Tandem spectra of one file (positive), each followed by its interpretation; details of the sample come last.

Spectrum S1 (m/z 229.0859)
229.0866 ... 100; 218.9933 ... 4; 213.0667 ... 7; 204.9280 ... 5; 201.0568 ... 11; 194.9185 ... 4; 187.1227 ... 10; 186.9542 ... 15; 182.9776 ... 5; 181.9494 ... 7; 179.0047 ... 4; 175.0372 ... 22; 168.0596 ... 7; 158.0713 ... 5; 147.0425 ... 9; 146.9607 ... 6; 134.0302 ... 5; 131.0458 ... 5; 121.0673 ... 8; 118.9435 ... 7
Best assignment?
Ion formula C14H13O3+; adduct and structure open. This scan alone may not settle the call. RT 498 s.

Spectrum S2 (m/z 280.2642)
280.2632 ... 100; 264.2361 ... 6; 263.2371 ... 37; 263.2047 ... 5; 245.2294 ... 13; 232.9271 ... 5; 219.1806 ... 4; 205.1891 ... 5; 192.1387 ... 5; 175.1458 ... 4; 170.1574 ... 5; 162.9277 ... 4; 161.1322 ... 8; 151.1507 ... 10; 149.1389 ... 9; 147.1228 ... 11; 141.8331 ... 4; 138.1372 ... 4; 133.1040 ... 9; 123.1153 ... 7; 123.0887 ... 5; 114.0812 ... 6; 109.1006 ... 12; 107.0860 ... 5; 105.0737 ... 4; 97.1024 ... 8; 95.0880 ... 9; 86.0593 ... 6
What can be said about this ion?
Tentatively the lipid FA 18:2 amide (C18H33NO, [M+H]+). RT 516 s.

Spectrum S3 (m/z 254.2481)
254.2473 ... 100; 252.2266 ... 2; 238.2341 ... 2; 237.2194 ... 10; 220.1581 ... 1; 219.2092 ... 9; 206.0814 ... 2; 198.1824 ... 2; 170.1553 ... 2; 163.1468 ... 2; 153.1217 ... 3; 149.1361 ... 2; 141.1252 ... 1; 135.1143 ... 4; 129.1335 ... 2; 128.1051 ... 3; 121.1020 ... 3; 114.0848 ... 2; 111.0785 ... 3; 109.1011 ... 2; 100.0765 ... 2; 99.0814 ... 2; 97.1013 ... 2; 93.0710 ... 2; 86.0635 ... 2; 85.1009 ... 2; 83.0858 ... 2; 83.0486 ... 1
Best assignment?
Tentative composition C16H32NO+. RT 506 s.

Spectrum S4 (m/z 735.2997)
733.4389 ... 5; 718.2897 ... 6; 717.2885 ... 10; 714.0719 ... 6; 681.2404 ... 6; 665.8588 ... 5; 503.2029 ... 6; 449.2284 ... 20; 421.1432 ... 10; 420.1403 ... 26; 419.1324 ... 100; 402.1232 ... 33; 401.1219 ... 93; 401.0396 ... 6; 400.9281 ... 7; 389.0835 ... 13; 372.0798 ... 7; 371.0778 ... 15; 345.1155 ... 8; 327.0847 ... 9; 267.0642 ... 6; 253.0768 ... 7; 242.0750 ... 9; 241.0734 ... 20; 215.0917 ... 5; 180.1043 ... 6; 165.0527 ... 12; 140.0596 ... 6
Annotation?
Precursor loses H2O to 717.2885. RT 507 s.

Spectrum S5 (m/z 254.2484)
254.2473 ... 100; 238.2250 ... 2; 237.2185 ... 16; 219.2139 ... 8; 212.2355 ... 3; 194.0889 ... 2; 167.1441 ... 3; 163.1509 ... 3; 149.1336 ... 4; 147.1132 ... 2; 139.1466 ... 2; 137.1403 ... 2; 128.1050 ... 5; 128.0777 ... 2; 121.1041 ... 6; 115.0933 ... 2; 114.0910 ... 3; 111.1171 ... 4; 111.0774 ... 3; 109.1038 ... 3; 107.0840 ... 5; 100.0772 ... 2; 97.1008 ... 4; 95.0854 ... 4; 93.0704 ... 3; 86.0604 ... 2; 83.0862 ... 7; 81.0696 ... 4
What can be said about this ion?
Tentative composition C16H32NO+. RT 495 s.

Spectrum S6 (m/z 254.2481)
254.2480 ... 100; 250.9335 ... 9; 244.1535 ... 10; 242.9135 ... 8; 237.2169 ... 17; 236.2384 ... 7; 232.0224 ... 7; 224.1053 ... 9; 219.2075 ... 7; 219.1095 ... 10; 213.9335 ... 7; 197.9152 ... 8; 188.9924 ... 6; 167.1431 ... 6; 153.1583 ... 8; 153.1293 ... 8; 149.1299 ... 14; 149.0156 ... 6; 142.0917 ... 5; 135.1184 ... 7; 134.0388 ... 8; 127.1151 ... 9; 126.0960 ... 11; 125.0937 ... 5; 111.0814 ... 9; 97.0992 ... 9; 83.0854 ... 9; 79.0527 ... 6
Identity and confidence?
Tentative composition C16H32NO+. RT 498 s.

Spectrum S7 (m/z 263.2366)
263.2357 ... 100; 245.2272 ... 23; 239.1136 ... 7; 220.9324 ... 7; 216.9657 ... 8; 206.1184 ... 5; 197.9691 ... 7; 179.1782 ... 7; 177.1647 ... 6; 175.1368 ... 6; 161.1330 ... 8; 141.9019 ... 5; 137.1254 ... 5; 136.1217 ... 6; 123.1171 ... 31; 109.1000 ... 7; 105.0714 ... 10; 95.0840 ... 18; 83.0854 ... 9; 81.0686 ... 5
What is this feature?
Ion formula C18H31O+; adduct and structure open. RT 518 s.

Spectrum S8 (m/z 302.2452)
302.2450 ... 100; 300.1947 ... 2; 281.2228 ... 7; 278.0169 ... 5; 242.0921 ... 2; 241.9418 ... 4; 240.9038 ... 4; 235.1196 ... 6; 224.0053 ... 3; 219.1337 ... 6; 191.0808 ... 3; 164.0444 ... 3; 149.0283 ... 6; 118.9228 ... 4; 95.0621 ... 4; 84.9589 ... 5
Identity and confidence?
Tentative composition C18H33NNaO+. This ion alone may not settle the call. RT 519 s.

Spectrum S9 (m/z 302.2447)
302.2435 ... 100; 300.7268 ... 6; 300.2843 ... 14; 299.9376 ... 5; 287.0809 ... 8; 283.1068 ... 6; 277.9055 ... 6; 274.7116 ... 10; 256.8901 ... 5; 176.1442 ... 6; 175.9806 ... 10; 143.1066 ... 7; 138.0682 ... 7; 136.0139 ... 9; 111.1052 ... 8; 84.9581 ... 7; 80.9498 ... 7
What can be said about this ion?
Tentative composition C18H33NNaO+. This ion alone may not settle the call. RT 517 s.

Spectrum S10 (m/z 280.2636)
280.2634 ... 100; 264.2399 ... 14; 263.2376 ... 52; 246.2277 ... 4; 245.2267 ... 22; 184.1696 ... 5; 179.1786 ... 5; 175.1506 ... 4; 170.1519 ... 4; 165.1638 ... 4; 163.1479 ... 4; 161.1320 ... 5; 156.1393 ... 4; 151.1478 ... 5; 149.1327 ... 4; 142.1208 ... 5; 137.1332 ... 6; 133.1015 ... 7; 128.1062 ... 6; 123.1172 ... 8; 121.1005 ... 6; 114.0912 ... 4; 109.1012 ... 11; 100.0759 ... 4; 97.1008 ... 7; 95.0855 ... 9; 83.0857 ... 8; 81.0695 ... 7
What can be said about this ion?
Tentatively the lipid FA 18:2 amide (C18H33NO, [M+H]+). RT 519 s.
Peak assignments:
280.2634 C18H34NO+ (precursor)
263.2376 C18H31O+ (loss of NH3)
245.2267 C18H29+ (loss of H2O + NH3)
184.1696 C11H22NO+ (loss of C7H12)
179.1786 C13H23+ (loss of C5H11NO)
165.1638 C12H21+ (loss of C6H13NO)
163.1479 C12H19+ (loss of C6H15NO)
151.1478 C11H19+ (loss of C7H15NO)
149.1327 C11H17+ (loss of C7H17NO)
137.1332 C10H17+ (loss of C8H17NO)
133.1015 C10H13+ (loss of C8H21NO)
128.1062 C7H14NO+ (loss of C11H20)
123.1172 C9H15+ (loss of C9H19NO)
121.1005 C9H13+ (loss of C9H21NO)
114.0912 C6H12NO+ (loss of C12H22)
109.1012 C8H13+ (loss of C10H21NO)
100.0759 C5H10NO+ (loss of C13H24)
97.1008 C7H13+ (loss of C11H21NO)
95.0855 C7H11+ (loss of C11H23NO)
83.0857 C6H11+ (loss of C12H23NO)
81.0695 C6H9+ (loss of C12H25NO)

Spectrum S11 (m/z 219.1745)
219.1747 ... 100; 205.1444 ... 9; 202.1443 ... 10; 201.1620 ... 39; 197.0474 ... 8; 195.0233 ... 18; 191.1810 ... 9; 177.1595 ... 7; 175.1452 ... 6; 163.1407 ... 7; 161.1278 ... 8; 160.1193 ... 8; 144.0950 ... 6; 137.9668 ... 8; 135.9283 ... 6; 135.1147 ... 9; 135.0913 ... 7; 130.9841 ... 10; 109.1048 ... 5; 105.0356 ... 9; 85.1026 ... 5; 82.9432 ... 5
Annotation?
Ion formula C15H23O+; adduct and structure open. This scan alone may not settle the call. RT 491 s.

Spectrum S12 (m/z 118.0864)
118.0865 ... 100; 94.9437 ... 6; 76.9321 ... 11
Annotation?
Tentative composition C5H12NO2+. This scan alone may not settle the call. RT 501 s.

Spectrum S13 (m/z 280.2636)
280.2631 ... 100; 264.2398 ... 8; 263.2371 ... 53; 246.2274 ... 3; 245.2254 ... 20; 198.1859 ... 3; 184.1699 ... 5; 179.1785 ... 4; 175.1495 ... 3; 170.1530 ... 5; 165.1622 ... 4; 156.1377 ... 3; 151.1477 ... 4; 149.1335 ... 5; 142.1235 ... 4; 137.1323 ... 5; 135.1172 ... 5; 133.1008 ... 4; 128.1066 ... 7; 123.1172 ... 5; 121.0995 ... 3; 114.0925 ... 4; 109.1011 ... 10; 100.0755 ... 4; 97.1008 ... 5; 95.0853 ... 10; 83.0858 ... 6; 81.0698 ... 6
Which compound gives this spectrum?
Tentatively the lipid FA 18:2 amide (C18H33NO, [M+H]+). RT 518 s.
Peak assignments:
280.2631 C18H34NO+ (precursor)
263.2371 C18H31O+ (loss of NH3)
245.2254 C18H29+ (loss of H2O + NH3)
198.1859 C12H24NO+ (loss of C6H10)
184.1699 C11H22NO+ (loss of C7H12)
179.1785 C13H23+ (loss of C5H11NO)
170.1530 C10H20NO+ (loss of C8H14)
156.1377 C9H18NO+ (loss of C9H16)
151.1477 C11H19+ (loss of C7H15NO)
137.1323 C10H17+ (loss of C8H17NO)
135.1172 C10H15+ (loss of C8H19NO)
133.1008 C10H13+ (loss of C8H21NO)
128.1066 C7H14NO+ (loss of C11H20)
123.1172 C9H15+ (loss of C9H19NO)
109.1011 C8H13+ (loss of C10H21NO)
100.0755 C5H10NO+ (loss of C13H24)
97.1008 C7H13+ (loss of C11H21NO)
95.0853 C7H11+ (loss of C11H23NO)
83.0858 C6H11+ (loss of C12H23NO)
81.0698 C6H9+ (loss of C12H25NO)

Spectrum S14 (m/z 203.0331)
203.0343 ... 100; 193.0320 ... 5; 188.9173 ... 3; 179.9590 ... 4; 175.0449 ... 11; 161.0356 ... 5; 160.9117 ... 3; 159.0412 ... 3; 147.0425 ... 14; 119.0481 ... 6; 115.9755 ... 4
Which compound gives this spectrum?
Ion formula C11H7O4+; adduct and structure open. This scan alone may not settle the call. RT 519 s.

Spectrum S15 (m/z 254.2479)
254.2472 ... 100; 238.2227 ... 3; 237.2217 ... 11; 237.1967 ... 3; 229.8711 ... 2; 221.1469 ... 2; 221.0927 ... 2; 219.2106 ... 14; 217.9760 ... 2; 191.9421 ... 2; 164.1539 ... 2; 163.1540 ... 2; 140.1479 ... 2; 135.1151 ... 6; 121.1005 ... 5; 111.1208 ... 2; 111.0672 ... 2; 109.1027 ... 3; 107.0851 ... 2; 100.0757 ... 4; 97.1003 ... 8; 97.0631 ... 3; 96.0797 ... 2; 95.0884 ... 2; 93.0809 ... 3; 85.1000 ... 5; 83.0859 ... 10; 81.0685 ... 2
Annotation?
Tentatively the lipid FA 16:1 amide (C16H31NO, [M+H]+). RT 505 s.
Peak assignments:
254.2472 C16H32NO+ (precursor)
237.2217 C16H29O+ (loss of NH3)
219.2106 C16H27+ (loss of H2O + NH3)
121.1005 C9H13+ (loss of C7H19NO)
107.0851 C8H11+ (loss of C8H21NO)
100.0757 C5H10NO+ (loss of C11H22)
97.1003 C7H13+ (loss of C9H19NO)
96.0797 C6H10N+ (loss of C10H22O)
83.0859 C6H11+ (loss of C10H21NO)

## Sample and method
Organism or sample type: Citrus sinensis
Acquired on: maXis 4G
Preparation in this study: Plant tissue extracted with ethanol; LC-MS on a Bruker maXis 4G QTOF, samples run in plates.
Material: Budwood
Hlb disease rating: 4
Genotype: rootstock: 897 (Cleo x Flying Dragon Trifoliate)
Health: Sick
Strain: Ruby Red
Dataset: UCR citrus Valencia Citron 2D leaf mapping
